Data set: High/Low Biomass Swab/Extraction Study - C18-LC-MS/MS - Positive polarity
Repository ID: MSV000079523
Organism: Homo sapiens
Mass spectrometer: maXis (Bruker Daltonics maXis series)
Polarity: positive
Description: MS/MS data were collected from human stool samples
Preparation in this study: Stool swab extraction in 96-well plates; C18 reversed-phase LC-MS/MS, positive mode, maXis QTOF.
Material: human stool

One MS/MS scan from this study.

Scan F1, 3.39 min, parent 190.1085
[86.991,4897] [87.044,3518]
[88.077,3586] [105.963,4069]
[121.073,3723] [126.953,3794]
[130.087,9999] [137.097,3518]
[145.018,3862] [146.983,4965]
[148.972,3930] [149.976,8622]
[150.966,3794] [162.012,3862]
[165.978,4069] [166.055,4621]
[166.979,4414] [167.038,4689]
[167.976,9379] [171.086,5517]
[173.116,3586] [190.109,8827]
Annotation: Ion formula probably C8H16NO4+. This scan alone may not settle the call. Some main peaks are unassigned, so the spectrum may be mixed.
